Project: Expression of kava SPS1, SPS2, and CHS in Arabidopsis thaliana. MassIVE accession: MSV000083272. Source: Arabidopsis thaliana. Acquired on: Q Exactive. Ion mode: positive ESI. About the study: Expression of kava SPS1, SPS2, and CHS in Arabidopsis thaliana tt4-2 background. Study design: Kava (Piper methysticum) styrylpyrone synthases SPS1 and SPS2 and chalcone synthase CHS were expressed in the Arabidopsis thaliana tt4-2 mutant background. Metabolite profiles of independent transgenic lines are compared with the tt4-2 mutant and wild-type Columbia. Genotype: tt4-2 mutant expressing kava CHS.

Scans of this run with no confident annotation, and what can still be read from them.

MsmsSpectrum(spectrum=1, precursorMz=824.4786, retentionTimeS=622, mz=[81.070, 97.065, 107.085, 109.065, 119.086, 121.065, 125.096, 131.086, 133.101, 145.101, 147.117, 149.096, 159.080, 163.076, 163.112, 175.112, 193.123, 219.138, 219.174, 227.127, 229.159, 247.169, 265.180, 271.170, 275.201, 289.180, 321.206, 339.216], relInt=[23, 23, 23, 26, 22, 28, 31, 27, 28, 25, 21, 31, 48, 36, 34, 21, 22, 24, 36, 21, 21, 65, 65, 32, 67, 100, 75, 34], assignment=["C6H9+", "C6H9O+", "C8H11+", "C7H9O+", "C9H11+", "C8H9O+", "C8H13O+", "C10H11+", "C10H13+", "C11H13+", "C11H15+", "C10H13O+", "C11H11O+", "C10H11O2+", "C11H15O+", "C12H15O+", "C12H17O2+", "C14H19O2+", "C15H23O+", "", "C16H21O+", "C16H23O2+", "C16H25O3+", "C18H23O2+", "C18H27O2+", "C18H25O3+", "C19H29O4+", "C19H31O5+"])
Call: C43H70NO14+; most likely C43H66O14 as [M+NH4]+. No structure assigned.

MsmsSpectrum(spectrum=2, precursorMz=831.4490, charge="1+", retentionTimeS=623, mz=[81.070, 97.028, 121.101, 127.039, 149.096, 201.777, 243.083, 247.170, 275.199, 276.203, 305.173, 331.189, 349.199, 439.194, 469.207, 505.240, 521.237, 523.252, 533.272, 539.245, 549.267, 567.277, 669.396, 703.363, 733.378, 761.371, 769.454, 831.449], relInt=[1, 1, 1, 1, 1, 1, 1, 1, 1, 1, 3, 3, 4, 1, 1, 21, 2, 26, 3, 6, 16, 9, 3, 5, 7, 1, 1, 100], assignment=["C6H9+", "", "", "", "", "", "", "C16H23O2+", "", "", "C16H26NaO4+", "C18H28NaO4+", "C18H30NaO5+", "", "", "C25H38NaO9+", "", "C25H40NaO10+", "C27H42NaO9+", "C25H40NaO11+", "C27H42NaO10+", "C27H44NaO11+", "C37H58NaO9+", "", "", "C38H58NaO14+ loss of C5H10", "", "C43H68NaO14+ precursor"])
Call: C43H68NaO14+; most likely C43H68O14 as [M+Na]+. No structure assigned.

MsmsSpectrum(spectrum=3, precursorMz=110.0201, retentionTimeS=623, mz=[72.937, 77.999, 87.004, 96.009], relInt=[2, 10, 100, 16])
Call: Reads as magnesium adduct ion (MgC2H4N3O+).

MsmsSpectrum(spectrum=4, precursorMz=842.4891, charge="1+", retentionTimeS=624, mz=[69.070, 81.070, 93.070, 95.086, 97.065, 107.086, 109.065, 119.086, 121.101, 123.080, 131.086, 133.101, 135.081, 145.101, 147.117, 149.096, 165.092, 201.112, 247.169, 257.190, 261.149, 275.201, 293.211, 349.237, 367.250, 457.295, 475.305, 515.336], relInt=[7, 17, 7, 7, 11, 7, 11, 8, 6, 7, 8, 9, 9, 9, 6, 12, 6, 14, 9, 15, 19, 100, 16, 31, 6, 11, 6, 11], assignment=["C5H9+", "C6H9+", "C7H9+", "C7H11+", "C6H9O+", "C8H11+", "C7H9O+", "C9H11+", "C9H13+", "C8H11O+", "C10H11+", "C10H13+", "C9H11O+", "C11H13+", "C11H15+", "C10H13O+", "C10H13O2+", "C10H17O4+", "C16H23O2+", "C18H25O+", "C16H21O3+", "C18H27O2+", "C18H29O3+", "C21H33O4+", "", "C28H41O5+", "C28H43O6+", "C31H47O6+"])
Call: Best ion formula, uncertain: C43H72NO15+.

MsmsSpectrum(spectrum=5, precursorMz=826.4946, charge="1+", retentionTimeS=624, mz=[81.070, 93.070, 95.049, 97.065, 105.070, 109.065, 119.086, 121.101, 131.085, 133.101, 135.081, 145.101, 147.081, 147.117, 149.096, 163.112, 217.159, 219.174, 245.154, 247.170, 265.180, 273.185, 275.201, 291.196, 321.206, 339.215, 349.237, 611.392], relInt=[49, 22, 25, 22, 18, 51, 19, 24, 27, 29, 26, 27, 18, 18, 28, 32, 26, 18, 33, 43, 37, 59, 100, 69, 66, 26, 31, 24], assignment=["C6H9+", "C7H9+", "C6H7O+", "C6H9O+", "C8H9+", "C7H9O+", "C9H11+", "C9H13+", "C10H11+", "C10H13+", "C9H11O+", "C11H13+", "C10H11O+", "C11H15+", "C10H13O+", "C11H15O+", "C15H21O+", "C15H23O+", "C16H21O2+", "C16H23O2+", "C16H25O3+", "C18H25O2+", "C18H27O2+", "C18H27O3+", "C19H29O4+", "", "C21H33O4+", ""])
Call: C43H72NO14+; most likely C43H68O14 as [M+NH4]+. No structure assigned.

MsmsSpectrum(spectrum=6, precursorMz=824.4787, charge="1+", retentionTimeS=625, mz=[81.070, 93.070, 97.065, 107.086, 133.101, 135.080, 145.101, 149.096, 159.081, 163.075, 163.112, 179.107, 189.113, 191.107, 193.122, 201.163, 219.174, 229.158, 247.169, 261.184, 265.180, 271.169, 275.201, 289.180, 307.190, 321.206, 339.217, 381.228], relInt=[16, 11, 15, 13, 15, 14, 17, 22, 12, 13, 25, 15, 12, 13, 37, 19, 32, 23, 60, 12, 56, 18, 20, 73, 12, 100, 38, 26], assignment=["C6H9+", "C7H9+", "C6H9O+", "C8H11+", "C10H13+", "C9H11O+", "C11H13+", "C10H13O+", "C11H11O+", "C10H11O2+", "C11H15O+", "C11H15O2+", "C9H17O4+", "C12H15O2+", "C12H17O2+", "C15H21+", "C15H23O+", "C16H21O+", "C16H23O2+", "", "C16H25O3+", "C18H23O2+", "C18H27O2+", "C18H25O3+", "C18H27O4+", "C19H29O4+", "C19H31O5+", "C21H33O6+"])
Call: C43H70NO14+; most likely C43H66O14 as [M+NH4]+. No structure assigned.

MsmsSpectrum(spectrum=7, precursorMz=828.5096, charge="1+", retentionTimeS=629, mz=[69.070, 81.070, 83.086, 93.070, 95.049, 95.086, 107.086, 109.065, 119.086, 121.101, 133.101, 135.080, 135.117, 137.096, 145.101, 149.096, 159.117, 163.112, 201.164, 223.133, 229.160, 247.169, 275.201, 293.211, 321.206, 339.217, 349.238, 367.247], relInt=[23, 54, 34, 23, 20, 29, 31, 61, 27, 26, 28, 22, 17, 29, 24, 50, 19, 38, 17, 50, 18, 46, 100, 27, 31, 41, 28, 17], assignment=["C5H9+", "C6H9+", "C6H11+", "C7H9+", "C6H7O+", "C7H11+", "C8H11+", "C7H9O+", "C9H11+", "C9H13+", "C10H13+", "C9H11O+", "C10H15+", "C9H13O+", "C11H13+", "C10H13O+", "C12H15+", "C11H15O+", "C15H21+", "C13H19O3+", "C16H21O+", "C16H23O2+", "C18H27O2+", "C18H29O3+", "C19H29O4+", "C19H31O5+", "C21H33O4+", ""])
Call: Best ion formula, uncertain: C43H74NO14+. This ion alone may not settle the call.

MsmsSpectrum(spectrum=8, precursorMz=828.5096, charge="1+", retentionTimeS=631, mz=[69.070, 79.054, 81.070, 83.086, 93.070, 95.086, 97.065, 107.086, 109.065, 119.086, 121.101, 131.086, 133.101, 135.081, 137.096, 145.101, 147.117, 149.096, 149.132, 159.117, 163.112, 201.164, 219.174, 247.169, 275.201, 321.206, 339.217, 349.237], relInt=[30, 26, 78, 45, 39, 38, 27, 43, 68, 41, 49, 27, 41, 27, 39, 31, 28, 64, 26, 28, 34, 34, 51, 72, 100, 43, 40, 29], assignment=["C5H9+", "C6H7+", "C6H9+", "C6H11+", "C7H9+", "C7H11+", "C6H9O+", "C8H11+", "C7H9O+", "C9H11+", "C9H13+", "C10H11+", "C10H13+", "C9H11O+", "C9H13O+", "C11H13+", "C11H15+", "C10H13O+", "C11H17+", "C12H15+", "C11H15O+", "C15H21+", "C15H23O+", "C16H23O2+", "C18H27O2+", "C19H29O4+", "C19H31O5+", "C21H33O4+"])
Call: Best ion formula, uncertain: C43H74NO14+. This ion alone may not settle the call.

MsmsSpectrum(spectrum=9, precursorMz=810.4991, charge="1+", retentionTimeS=633, mz=[81.070, 83.086, 89.060, 95.049, 105.070, 107.086, 119.086, 121.101, 125.096, 131.086, 133.101, 145.101, 147.117, 149.096, 159.117, 163.112, 201.164, 219.174, 223.133, 229.159, 247.169, 257.190, 265.180, 275.201, 293.211, 321.206, 339.216, 349.237], relInt=[13, 20, 11, 15, 10, 18, 16, 14, 11, 14, 22, 27, 13, 28, 13, 40, 19, 27, 41, 27, 57, 20, 48, 100, 22, 82, 25, 24], assignment=["C6H9+", "C6H11+", "C4H9O2+", "C6H7O+", "C8H9+", "C8H11+", "C9H11+", "C9H13+", "C8H13O+", "C10H11+", "C10H13+", "C11H13+", "C11H15+", "C10H13O+", "C12H15+", "C11H15O+", "C15H21+", "C15H23O+", "C13H19O3+", "C16H21O+", "C16H23O2+", "C18H25O+", "C16H25O3+", "C18H27O2+", "C18H29O3+", "C19H29O4+", "C19H31O5+", "C21H33O4+"])
Call: C43H72NO13+; most likely C43H68O13 as [M+NH4]+. No structure assigned.

MsmsSpectrum(spectrum=10, precursorMz=502.3737, charge="1+", retentionTimeS=635, mz=[57.070, 71.086, 85.101, 87.044, 89.060, 93.070, 121.065, 133.086, 135.080, 147.080, 149.096, 163.112, 165.091, 177.112, 209.117, 247.206, 271.155, 291.232, 359.208], relInt=[12, 37, 22, 8, 100, 2, 45, 59, 3, 8, 4, 3, 37, 9, 11, 26, 2, 25, 4], assignment=["C4H9+", "C5H11+", "C6H13+", "C4H7O2+", "", "", "C8H9O+", "", "", "C10H11O+", "", "", "C10H13O2+", "", "C12H17O3+", "C17H27O+", "", "", ""])
Call: [M+NH4]+ of C27H48O7; a weak lead is CCCCCCCCCc1ccc(OCCOCCOCCOCCOCCOCCO)cc1 or something close to it. Likely class: Benzene and substituted derivatives.
Structure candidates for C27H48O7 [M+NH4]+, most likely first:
- CCCCCCC(C)(C)c1ccc(OCCOCCOCCOCCOCCOCCO)cc1 0.21
- CCCCCCCCCc1ccc(OCCOCCOCCOCCOCCOCCO)cc1 0.14
- not listed 0.65

MsmsSpectrum(spectrum=11, precursorMz=810.4995, charge="1+", retentionTimeS=636, mz=[81.070, 93.070, 95.086, 97.065, 107.086, 119.086, 121.101, 131.086, 133.101, 135.117, 145.101, 147.117, 149.096, 149.132, 159.117, 163.112, 201.164, 219.174, 229.159, 247.169, 257.190, 265.180, 269.175, 275.201, 321.206, 339.217, 349.237, 515.336], relInt=[25, 18, 16, 26, 19, 18, 20, 20, 27, 19, 28, 16, 39, 17, 23, 35, 23, 42, 33, 76, 21, 72, 20, 86, 100, 39, 20, 20], assignment=["C6H9+", "C7H9+", "C7H11+", "C6H9O+", "C8H11+", "C9H11+", "C9H13+", "C10H11+", "C10H13+", "C10H15+", "C11H13+", "C11H15+", "C10H13O+", "C11H17+", "C12H15+", "C11H15O+", "C15H21+", "C15H23O+", "C16H21O+", "C16H23O2+", "C18H25O+", "C16H25O3+", "C15H25O4+", "C18H27O2+", "C19H29O4+", "C19H31O5+", "C21H33O4+", "C31H47O6+"])
Call: C43H72NO13+; most likely C43H68O13 as [M+NH4]+. No structure assigned.

MsmsSpectrum(spectrum=12, precursorMz=440.3581, charge="1+", retentionTimeS=637, mz=[57.070, 59.049, 71.086, 73.065, 83.086, 85.101, 87.044, 89.060, 97.101, 99.117, 107.070, 117.091, 133.086, 141.164, 151.097, 177.112, 195.122, 239.149, 283.175, 283.265, 340.320], relInt=[25, 5, 41, 2, 10, 45, 3, 100, 2, 6, 2, 3, 60, 3, 2, 13, 3, 3, 6, 2, 5], assignment=["C4H9+", "C3H7O+", "C5H11+", "", "C6H11+", "C6H13+", "", "C4H9O2+", "", "C7H15+", "", "", "C6H13O3+", "", "", "C8H17O4+", "", "", "C12H27O7+", "", "C21H42NO2+"])
Call: [M+NH4]+ of C22H46O7; a weak lead is CCCCCCCCCCOCCOCCOCCOCCOCCOCCO or something close to it.
Structure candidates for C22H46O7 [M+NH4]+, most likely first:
- CCCCCCCCCCOCCOCCOCCOCCOCCOCCO 0.63
- CC(C)CCCCCCCOCCOCCOCCOCCOCCOCCO 0.06
- not listed 0.31

MsmsSpectrum(spectrum=13, precursorMz=828.5095, charge="1+", retentionTimeS=637, mz=[69.070, 81.070, 83.086, 93.070, 95.086, 107.086, 109.065, 109.101, 119.086, 121.101, 131.086, 133.101, 135.080, 137.096, 145.101, 147.117, 149.096, 149.132, 159.117, 163.112, 229.160, 247.169, 265.179, 275.201, 321.206, 339.217, 349.237, 367.248], relInt=[22, 57, 35, 23, 23, 16, 67, 18, 27, 30, 22, 28, 17, 27, 24, 22, 34, 15, 17, 30, 15, 54, 15, 100, 33, 60, 35, 28], assignment=["C5H9+", "C6H9+", "C6H11+", "C7H9+", "C7H11+", "C8H11+", "C7H9O+", "C8H13+", "C9H11+", "C9H13+", "C10H11+", "C10H13+", "C9H11O+", "C9H13O+", "C11H13+", "C11H15+", "C10H13O+", "C11H17+", "C12H15+", "C11H15O+", "C16H21O+", "C16H23O2+", "C16H25O3+", "C18H27O2+", "C19H29O4+", "C19H31O5+", "C21H33O4+", "C21H35O5+"])
Call: Best ion formula, uncertain: C43H74NO14+. This ion alone may not settle the call.

MsmsSpectrum(spectrum=14, precursorMz=810.4991, charge="1+", retentionTimeS=638, mz=[81.070, 93.070, 95.086, 97.065, 107.085, 119.086, 121.101, 131.086, 133.101, 135.081, 145.101, 147.117, 149.096, 159.117, 163.112, 201.164, 219.174, 229.159, 241.143, 247.169, 257.190, 265.180, 275.201, 293.211, 321.206, 339.217, 349.237, 515.337], relInt=[11, 8, 8, 11, 10, 7, 12, 11, 13, 10, 14, 8, 21, 8, 11, 13, 10, 15, 7, 20, 14, 8, 100, 12, 18, 7, 24, 9], assignment=["C6H9+", "C7H9+", "C7H11+", "C6H9O+", "C8H11+", "C9H11+", "C9H13+", "C10H11+", "C10H13+", "C9H11O+", "C11H13+", "C11H15+", "C10H13O+", "C12H15+", "C11H15O+", "C15H21+", "C15H23O+", "C16H21O+", "C13H21O4+", "C16H23O2+", "C18H25O+", "C16H25O3+", "C18H27O2+", "C18H29O3+", "C19H29O4+", "C19H31O5+", "C21H33O4+", "C31H47O6+"])
Call: C43H72NO13+; most likely C43H68O13 as [M+NH4]+. No structure assigned.

MsmsSpectrum(spectrum=15, precursorMz=396.3317, charge="1+", retentionTimeS=638, mz=[57.070, 71.086, 73.065, 83.086, 85.101, 89.060, 99.117, 107.070, 133.086, 141.164, 151.096, 177.112, 195.123, 239.149], relInt=[25, 42, 2, 8, 50, 100, 5, 3, 64, 4, 5, 10, 4, 13], assignment=["C4H9+", "C5H11+", "", "C6H11+", "C6H13+", "C4H9O2+", "C7H15+", "", "C6H13O3+", "C10H21+", "C6H15O4+", "C8H17O4+", "C8H19O5+", "C10H23O6+"])
Call: [M+NH4]+ of C20H42O6; a weak lead is 2-[2-[2-[2-(2-decoxyethoxy)ethoxy]ethoxy]ethoxy]ethanol, CCCCCCCCCCOCCOCCOCCOCCOCCO or something close to it. Likely class: Organooxygen compounds.
Structure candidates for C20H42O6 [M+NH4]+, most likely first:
- 2-[2-[2-[2-(2-decoxyethoxy)ethoxy]ethoxy]ethoxy]ethanol, CCCCCCCCCCOCCOCCOCCOCCOCCO 0.52
- CCCCC(C)CCCCOCCOCCOCCOCCOCCO 0.06
- CCCCCCC(C)CCOCCOCCOCCOCCOCCO 0.05
- CC(C)CCCCCCCOCCOCCOCCOCCOCCO 0.04
- CCCCCC(C)CCCOCCOCCOCCOCCOCCO 0.04
- not listed 0.29

MsmsSpectrum(spectrum=16, precursorMz=484.3843, charge="1+", retentionTimeS=638, mz=[57.070, 71.086, 73.065, 83.086, 85.101, 87.044, 89.060, 97.101, 99.117, 117.091, 133.086, 141.164, 177.112], relInt=[21, 39, 4, 9, 40, 3, 100, 2, 6, 4, 59, 4, 12], assignment=["C4H9+", "C5H11+", "C4H9O+", "C6H11+", "C6H13+", "", "C4H9O2+", "", "C7H15+", "C6H13O2+", "C6H13O3+", "", "C8H17O4+"])
Call: [M+NH4]+ of C24H50O8; a weak lead is CCCCCCCCCCOCCOCCOCCOCCOCCOCCOCCO or something close to it. Likely class: Organooxygen compounds.
Structure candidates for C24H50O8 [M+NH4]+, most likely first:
- CCCCCCCCCCOCCOCCOCCOCCOCCOCCOCCO 0.67
- not listed 0.33

MsmsSpectrum(spectrum=17, precursorMz=352.3056, charge="1+", retentionTimeS=639, mz=[57.070, 71.086, 83.085, 85.101, 89.060, 99.117, 107.070, 133.086, 141.164, 151.096, 177.112, 195.123, 335.279], relInt=[31, 49, 7, 59, 100, 6, 7, 55, 3, 8, 10, 39, 7], assignment=["C4H9+", "C5H11+", "C6H11+", "C6H13+", "", "C7H15+", "C4H11O3+", "", "", "C6H15O4+", "", "C8H19O5+", "C18H39O5+ loss of NH3"])
Call: [M+NH4]+ of C18H38O5; a weak lead is 2-[2-[2-(2-decoxyethoxy)ethoxy]ethoxy]ethanol, CCCCCCCCCCOCCOCCOCCOCCO or something close to it. Likely class: Organooxygen compounds.
Structure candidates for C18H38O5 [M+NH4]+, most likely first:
- 2-[2-[2-(2-decoxyethoxy)ethoxy]ethoxy]ethanol, CCCCCCCCCCOCCOCCOCCOCCO 0.58
- 2-[2-[2-[2-(8-methylnonoxy)ethoxy]ethoxy]ethoxy]ethanol, CC(C)CCCCCCCOCCOCCOCCOCCO 0.08
- not listed 0.34

MsmsSpectrum(spectrum=18, precursorMz=815.4542, charge="1+", retentionTimeS=639, mz=[243.084, 247.170, 333.203, 505.241, 523.251, 533.272, 551.283, 653.407, 745.379, 815.454], relInt=[2, 1, 8, 50, 4, 3, 24, 3, 2, 100], assignment=["", "", "C18H30NaO4+", "C25H38NaO9+", "C25H40NaO10+", "C27H42NaO9+", "C27H44NaO10+", "", "", "C43H68NaO13+ precursor"])
Call: Best ion formula, uncertain: C43H68NaO13+.

MsmsSpectrum(spectrum=19, precursorMz=440.3579, charge="1+", retentionTimeS=640, mz=[57.070, 71.086, 73.065, 83.086, 85.101, 87.044, 89.060, 99.117, 117.091, 133.086, 141.164, 177.112, 239.150, 283.175], relInt=[19, 31, 4, 9, 39, 2, 100, 5, 2, 57, 5, 15, 2, 5], assignment=["C4H9+", "C5H11+", "", "C6H11+", "C6H13+", "", "C4H9O2+", "C7H15+", "", "C6H13O3+", "C10H21+", "C8H17O4+", "", "C12H27O7+"])
Call: [M+NH4]+ of C22H46O7; a weak lead is CCCCCCCCCCOCCOCCOCCOCCOCCOCCO or something close to it. Likely class: Organooxygen compounds.
Structure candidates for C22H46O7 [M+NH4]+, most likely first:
- CCCCCCCCCCOCCOCCOCCOCCOCCOCCO 0.64
- CC(C)CCCCCCCOCCOCCOCCOCCOCCOCCO 0.06
- not listed 0.30
